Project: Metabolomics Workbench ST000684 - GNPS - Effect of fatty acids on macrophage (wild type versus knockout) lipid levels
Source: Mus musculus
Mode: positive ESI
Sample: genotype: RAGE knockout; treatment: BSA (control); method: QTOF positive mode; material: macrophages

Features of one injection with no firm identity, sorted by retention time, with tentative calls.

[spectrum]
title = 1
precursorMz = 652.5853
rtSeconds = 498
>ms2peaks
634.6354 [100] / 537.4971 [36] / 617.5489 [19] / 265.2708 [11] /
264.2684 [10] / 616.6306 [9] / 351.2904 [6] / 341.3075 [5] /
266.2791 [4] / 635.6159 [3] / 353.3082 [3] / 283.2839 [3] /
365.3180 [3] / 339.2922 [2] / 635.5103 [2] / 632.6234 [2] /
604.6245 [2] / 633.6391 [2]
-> Composition C40H78NO5+; not identified further. This scan alone may not settle the call. Much of the strong signal is not assigned to this ion.

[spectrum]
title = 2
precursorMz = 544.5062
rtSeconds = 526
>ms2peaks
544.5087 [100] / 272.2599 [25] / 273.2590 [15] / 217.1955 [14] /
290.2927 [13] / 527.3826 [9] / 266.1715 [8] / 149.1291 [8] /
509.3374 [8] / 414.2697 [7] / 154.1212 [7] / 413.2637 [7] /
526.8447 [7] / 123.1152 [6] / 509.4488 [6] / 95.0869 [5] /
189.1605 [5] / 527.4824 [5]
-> Formula: undetermined. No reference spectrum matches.

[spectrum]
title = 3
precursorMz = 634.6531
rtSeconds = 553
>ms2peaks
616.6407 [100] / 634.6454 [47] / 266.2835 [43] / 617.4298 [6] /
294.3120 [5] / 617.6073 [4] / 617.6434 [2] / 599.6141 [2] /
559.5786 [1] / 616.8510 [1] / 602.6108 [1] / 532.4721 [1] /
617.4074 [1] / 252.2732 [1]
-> Composition C42H84NO2+; not identified further. Estimated probability 1.00.
Ranked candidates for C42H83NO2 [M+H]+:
N-[(E,2S,3R)-3-hydroxyoctadec-4-en-2-yl]tetracosanamide, CCCCCCCCCCCCCC=CC(O)C(C)NC(=O)CCCCCCCCCCCCCCCCCCCCCCC, p=30%
other, p=70%
Assigned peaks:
m/z 266.2835 C18H36N+
m/z 616.6407 C42H82NO+ (loss of H2O)
m/z 634.6454 C42H84NO2+ precursor

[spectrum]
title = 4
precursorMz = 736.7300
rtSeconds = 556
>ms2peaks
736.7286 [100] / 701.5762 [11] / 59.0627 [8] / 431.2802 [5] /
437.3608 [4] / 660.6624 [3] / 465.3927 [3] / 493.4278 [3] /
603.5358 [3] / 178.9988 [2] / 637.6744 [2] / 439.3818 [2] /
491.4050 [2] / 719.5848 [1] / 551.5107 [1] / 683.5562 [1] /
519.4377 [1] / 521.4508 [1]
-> Formula: undetermined. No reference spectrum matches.

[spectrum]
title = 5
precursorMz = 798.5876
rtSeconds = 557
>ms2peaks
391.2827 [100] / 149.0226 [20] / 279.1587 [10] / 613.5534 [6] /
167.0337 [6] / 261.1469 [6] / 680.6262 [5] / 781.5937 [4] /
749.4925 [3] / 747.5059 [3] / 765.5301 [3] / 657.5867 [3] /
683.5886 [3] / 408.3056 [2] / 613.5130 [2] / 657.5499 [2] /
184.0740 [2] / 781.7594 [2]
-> Tentative composition C48H80NO8+. This ion alone may not settle the call. Estimated probability 0.78.
Assigned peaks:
m/z 149.0226 C8H5O3+
m/z 167.0337 C8H7O4+
m/z 261.1469 C16H21O3+
m/z 279.1587 C16H23O4+
m/z 391.2827 C24H39O4+
m/z 613.5534 C41H73O3+ (loss of C7H7NO5)

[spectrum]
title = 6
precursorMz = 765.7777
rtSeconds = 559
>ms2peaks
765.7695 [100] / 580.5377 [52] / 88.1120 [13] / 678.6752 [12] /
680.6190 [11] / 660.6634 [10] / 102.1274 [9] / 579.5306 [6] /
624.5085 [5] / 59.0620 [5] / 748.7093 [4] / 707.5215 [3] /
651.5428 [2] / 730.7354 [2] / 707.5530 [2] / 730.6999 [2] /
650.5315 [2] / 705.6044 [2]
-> Fragments with one fitting formula: 102.1274 C6H16N+, 88.1120 C5H14N+. Formula: undetermined. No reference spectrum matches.

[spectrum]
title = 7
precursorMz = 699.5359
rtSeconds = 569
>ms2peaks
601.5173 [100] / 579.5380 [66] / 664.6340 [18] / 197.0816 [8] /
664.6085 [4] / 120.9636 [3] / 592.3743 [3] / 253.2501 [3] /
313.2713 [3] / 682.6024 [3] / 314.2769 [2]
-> Reads as inorganic or metal-containing ion. Estimated probability 0.80.

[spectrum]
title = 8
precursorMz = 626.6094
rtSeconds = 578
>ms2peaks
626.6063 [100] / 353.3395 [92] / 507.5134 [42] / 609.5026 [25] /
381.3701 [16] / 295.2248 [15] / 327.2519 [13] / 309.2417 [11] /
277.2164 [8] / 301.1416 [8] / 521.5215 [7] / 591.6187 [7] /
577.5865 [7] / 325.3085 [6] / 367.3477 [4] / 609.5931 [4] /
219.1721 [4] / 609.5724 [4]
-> Tentative composition C39H80NO4+. Estimated probability 0.78.
Ranked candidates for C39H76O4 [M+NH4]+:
2-octadecanoyloxypropyl octadecanoate, CCCCCCCCCCCCCCCCCC(=O)OCC(C)OC(=O)CCCCCCCCCCCCCCCCC, p=20%
2-(16-methylheptadecanoyloxy)propyl 16-methylheptadecanoate, CC(C)CCCCCCCCCCCCCCC(=O)OCC(C)OC(=O)CCCCCCCCCCCCCCC(C)C, p=4%
3-dodecanoyloxypentadecan-2-yl dodecanoate, CCCCCCCCCCCCC(OC(=O)CCCCCCCCCCC)C(C)OC(=O)CCCCCCCCCCC, p=3%
other, p=73%
Assigned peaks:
m/z 277.2164 C18H29O2+
m/z 295.2248 C18H31O3+
m/z 309.2417 C19H33O3+
m/z 325.3085 C21H41O2+
m/z 327.2519 C19H35O4+
m/z 353.3395 C23H45O2+
m/z 381.3701 C25H49O2+
m/z 507.5134 C34H67O2+ (loss of C5H13NO2)
m/z 626.6063 C39H80NO4+ precursor

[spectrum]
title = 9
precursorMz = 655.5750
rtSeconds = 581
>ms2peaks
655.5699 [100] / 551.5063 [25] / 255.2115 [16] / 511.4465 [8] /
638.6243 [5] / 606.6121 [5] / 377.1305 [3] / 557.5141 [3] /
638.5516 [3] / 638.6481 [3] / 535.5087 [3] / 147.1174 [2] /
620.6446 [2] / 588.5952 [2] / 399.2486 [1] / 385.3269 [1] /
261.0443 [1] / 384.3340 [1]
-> Fragments with one fitting formula: 147.1174 C11H15+. Formula candidates: C37H75N4O5+, score 0.14. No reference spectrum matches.

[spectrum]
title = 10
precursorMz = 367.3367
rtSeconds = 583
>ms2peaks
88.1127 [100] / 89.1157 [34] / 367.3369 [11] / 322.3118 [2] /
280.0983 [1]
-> Tentative composition C27H43+. Possibly formed in the source. Much of the strong signal is not assigned to this ion.

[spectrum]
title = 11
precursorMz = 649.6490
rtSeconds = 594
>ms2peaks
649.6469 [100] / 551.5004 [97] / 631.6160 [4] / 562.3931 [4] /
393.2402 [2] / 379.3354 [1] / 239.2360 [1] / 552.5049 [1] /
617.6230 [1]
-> Reads as inorganic or metal-containing ion. Estimated probability 0.65.

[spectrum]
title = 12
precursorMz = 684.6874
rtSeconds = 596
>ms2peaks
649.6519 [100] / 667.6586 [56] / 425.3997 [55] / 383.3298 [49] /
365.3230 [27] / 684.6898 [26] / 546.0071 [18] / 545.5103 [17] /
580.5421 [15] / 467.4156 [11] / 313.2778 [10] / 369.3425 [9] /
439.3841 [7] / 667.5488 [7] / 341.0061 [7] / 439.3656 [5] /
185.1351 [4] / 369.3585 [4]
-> Tentative composition C43H90NO4+.

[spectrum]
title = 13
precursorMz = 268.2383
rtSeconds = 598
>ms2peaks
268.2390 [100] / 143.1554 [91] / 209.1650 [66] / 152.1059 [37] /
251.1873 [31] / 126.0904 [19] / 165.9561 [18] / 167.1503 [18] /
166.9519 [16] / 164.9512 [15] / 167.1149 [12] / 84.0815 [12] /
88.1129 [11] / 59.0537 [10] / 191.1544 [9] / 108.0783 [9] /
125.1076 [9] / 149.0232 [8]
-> Mass differences fit C3H9N to 209.1650. Fragments with one fitting formula: 125.1076 C7H13N2+, 88.1129 C5H14N+, 84.0815 C5H10N+. Formula: undetermined. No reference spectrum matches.

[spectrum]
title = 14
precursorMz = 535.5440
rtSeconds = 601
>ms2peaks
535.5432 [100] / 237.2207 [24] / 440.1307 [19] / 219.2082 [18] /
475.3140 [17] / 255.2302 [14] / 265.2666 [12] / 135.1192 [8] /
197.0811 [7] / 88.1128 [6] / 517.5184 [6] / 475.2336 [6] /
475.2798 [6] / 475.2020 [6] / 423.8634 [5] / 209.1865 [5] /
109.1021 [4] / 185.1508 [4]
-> Fragments with one fitting formula: 88.1128 C5H14N+. Formula: undetermined. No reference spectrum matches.

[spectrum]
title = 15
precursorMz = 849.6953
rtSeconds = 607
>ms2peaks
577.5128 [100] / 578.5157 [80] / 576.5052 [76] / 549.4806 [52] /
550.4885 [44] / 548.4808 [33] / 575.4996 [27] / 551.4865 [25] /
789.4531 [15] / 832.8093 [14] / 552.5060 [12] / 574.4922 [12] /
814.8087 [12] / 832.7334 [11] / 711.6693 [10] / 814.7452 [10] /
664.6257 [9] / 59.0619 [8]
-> Composition C53H94NaO6+; not identified further. This ion alone may not settle the call.

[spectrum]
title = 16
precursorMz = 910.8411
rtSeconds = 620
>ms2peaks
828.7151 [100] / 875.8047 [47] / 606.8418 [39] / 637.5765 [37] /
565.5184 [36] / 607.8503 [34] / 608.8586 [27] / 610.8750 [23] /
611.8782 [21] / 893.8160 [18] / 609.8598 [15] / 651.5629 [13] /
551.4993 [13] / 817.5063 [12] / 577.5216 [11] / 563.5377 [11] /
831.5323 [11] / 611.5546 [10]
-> Mass differences fit NH3 to 893.8160, H2O + NH3 to 875.8047. Formula: undetermined. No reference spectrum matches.

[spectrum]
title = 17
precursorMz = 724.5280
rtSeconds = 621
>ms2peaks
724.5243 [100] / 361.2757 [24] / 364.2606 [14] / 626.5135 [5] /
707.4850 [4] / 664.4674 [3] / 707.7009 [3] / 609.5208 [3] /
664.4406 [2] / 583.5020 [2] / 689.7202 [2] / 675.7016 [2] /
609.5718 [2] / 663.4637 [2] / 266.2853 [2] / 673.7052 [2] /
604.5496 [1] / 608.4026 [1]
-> Probably PE O-36:5, C41H74NO7P, as [M+H]+. Estimated probability 0.82.
Assigned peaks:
m/z 266.2853 C18H36N+
m/z 361.2757 C26H35N+•
m/z 364.2606 C18H39NO4P+
m/z 664.4674 C38H67NO6P+ (loss of C3H8O)
m/z 724.5243 C41H75NO7P+ precursor

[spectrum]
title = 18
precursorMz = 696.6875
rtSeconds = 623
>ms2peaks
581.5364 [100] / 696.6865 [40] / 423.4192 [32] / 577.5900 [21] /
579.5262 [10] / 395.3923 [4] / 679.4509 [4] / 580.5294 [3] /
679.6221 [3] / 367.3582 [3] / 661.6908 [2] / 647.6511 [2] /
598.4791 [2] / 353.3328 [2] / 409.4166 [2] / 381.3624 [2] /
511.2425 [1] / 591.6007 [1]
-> Formula candidates: C44H90NO4+, score 0.72. Under C44H90NO4+: fragment formulas: 577.5900 C39H77O2+, 423.4192 C28H55O2+. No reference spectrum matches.

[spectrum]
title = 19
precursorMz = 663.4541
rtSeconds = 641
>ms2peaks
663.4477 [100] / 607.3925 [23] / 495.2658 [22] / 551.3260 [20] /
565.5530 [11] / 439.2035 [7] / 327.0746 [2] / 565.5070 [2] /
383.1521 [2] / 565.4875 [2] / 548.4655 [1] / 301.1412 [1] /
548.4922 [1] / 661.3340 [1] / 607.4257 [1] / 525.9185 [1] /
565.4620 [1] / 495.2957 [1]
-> Mass differences fit C4H8 to 607.3925. Formula: undetermined. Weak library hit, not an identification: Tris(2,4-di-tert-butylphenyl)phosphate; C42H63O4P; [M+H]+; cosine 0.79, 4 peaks.

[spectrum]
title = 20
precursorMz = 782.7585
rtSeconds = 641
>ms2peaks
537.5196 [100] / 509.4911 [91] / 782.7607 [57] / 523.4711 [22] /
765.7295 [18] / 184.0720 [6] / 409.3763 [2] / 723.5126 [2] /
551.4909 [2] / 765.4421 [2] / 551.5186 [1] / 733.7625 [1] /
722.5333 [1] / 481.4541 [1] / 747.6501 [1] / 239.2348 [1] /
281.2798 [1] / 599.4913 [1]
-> Composition C49H100NO5+; not identified further. This scan alone may not settle the call.

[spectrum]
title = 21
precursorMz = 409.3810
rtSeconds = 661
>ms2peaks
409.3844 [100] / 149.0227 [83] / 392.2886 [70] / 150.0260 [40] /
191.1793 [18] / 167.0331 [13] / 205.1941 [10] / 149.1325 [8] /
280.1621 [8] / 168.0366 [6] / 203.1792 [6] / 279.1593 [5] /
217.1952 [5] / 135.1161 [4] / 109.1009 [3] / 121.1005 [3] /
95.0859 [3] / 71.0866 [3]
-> Fragments with one fitting formula: 149.1325 C11H17+, 135.1161 C10H15+. Formula: undetermined. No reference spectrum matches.

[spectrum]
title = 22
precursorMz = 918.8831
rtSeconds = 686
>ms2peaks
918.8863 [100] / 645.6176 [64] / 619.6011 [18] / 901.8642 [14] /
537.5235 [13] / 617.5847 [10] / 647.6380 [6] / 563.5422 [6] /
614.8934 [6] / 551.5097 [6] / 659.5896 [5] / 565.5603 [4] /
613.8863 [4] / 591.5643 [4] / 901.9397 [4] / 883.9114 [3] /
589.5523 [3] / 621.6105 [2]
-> Tentative composition C59H116NO5+.
Assigned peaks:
m/z 537.5235 C35H69O3+
m/z 589.5523 C39H73O3+
m/z 617.5847 C41H77O3+
m/z 619.6011 C41H79O3+
m/z 645.6176 C43H81O3+
m/z 918.8863 C59H116NO5+ precursor

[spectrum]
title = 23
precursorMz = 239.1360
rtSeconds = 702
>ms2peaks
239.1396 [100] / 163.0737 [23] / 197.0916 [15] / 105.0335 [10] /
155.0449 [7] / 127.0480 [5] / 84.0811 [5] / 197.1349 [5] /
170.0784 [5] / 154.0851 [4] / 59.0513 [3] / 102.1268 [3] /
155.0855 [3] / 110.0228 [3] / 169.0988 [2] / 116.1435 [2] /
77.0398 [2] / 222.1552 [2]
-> Fragments with one fitting formula: 116.1435 C7H18N+, 102.1268 C6H16N+, 84.0811 C5H10N+. Formula: undetermined. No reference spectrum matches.

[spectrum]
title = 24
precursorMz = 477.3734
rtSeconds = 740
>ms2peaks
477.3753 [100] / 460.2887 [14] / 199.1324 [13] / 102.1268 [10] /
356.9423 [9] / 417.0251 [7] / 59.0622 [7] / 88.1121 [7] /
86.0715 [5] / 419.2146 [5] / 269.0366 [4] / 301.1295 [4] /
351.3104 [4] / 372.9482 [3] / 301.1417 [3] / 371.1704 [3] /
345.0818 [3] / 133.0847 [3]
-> Fragments with one fitting formula: 102.1268 C6H16N+, 88.1121 C5H14N+. Formula: undetermined. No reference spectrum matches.
